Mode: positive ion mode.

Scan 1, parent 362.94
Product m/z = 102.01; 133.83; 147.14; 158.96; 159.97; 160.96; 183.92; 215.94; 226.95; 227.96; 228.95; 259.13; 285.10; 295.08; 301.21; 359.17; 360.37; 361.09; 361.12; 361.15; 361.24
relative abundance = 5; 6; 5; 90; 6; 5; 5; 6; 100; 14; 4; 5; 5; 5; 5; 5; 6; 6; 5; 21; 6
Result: Reads as inorganic or metal-containing ion. tR 746 s.

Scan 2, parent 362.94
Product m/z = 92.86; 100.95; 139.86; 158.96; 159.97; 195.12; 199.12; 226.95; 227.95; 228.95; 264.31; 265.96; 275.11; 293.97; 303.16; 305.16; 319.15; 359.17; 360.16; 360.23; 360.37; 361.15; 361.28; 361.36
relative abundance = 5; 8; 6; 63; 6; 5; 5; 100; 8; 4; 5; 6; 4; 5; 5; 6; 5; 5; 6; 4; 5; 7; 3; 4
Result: Reads as inorganic or metal-containing ion. tR 651 s.

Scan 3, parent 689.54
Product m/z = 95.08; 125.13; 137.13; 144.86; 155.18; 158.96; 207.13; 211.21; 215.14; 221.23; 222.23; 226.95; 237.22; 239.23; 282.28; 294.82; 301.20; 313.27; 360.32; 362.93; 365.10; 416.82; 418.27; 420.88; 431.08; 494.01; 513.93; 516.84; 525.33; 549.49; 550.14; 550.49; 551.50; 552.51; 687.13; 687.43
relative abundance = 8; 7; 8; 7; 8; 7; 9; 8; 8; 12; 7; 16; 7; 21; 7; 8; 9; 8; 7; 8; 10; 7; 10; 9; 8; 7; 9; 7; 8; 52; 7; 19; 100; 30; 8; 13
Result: Best ion formula, uncertain: C42H73O7+. tR 621 s.
Structure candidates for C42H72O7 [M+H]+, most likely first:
2,3-di(hexadecanoyloxy)propyl 4-hydroxybenzoate, CCCCCCCCCCCCCCCC(=O)OCC(COC(=O)c1ccc(O)cc1)OC(=O)CCCCCCCCCCCCCCC: 0.10
2,3-di(hexadecanoyloxy)propyl 3-hydroxybenzoate, CCCCCCCCCCCCCCCC(=O)OCC(COC(=O)c1cccc(O)c1)OC(=O)CCCCCCCCCCCCCCC: 0.05
not listed: 0.85

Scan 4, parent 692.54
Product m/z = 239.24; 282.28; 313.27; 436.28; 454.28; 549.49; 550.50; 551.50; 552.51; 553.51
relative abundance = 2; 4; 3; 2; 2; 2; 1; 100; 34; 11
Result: Reads as inorganic or metal-containing ion. tR 502 s.

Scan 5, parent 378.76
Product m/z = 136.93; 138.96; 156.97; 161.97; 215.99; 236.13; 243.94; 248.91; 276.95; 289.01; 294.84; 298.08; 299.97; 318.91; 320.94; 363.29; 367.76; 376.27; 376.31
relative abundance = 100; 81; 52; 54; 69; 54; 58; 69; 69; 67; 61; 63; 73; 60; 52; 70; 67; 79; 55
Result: Reads as inorganic or metal-containing ion. tR 468 s.

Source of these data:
Species: Pseudomonas
Instrument: maXis
Preparation in this study: Bacterial cultures extracted with ethyl acetate or methanol; LC-MS on a maXis qTOF.
This injection: extract: methanol
Title: Pseudomonas Isolates HumanLung CF
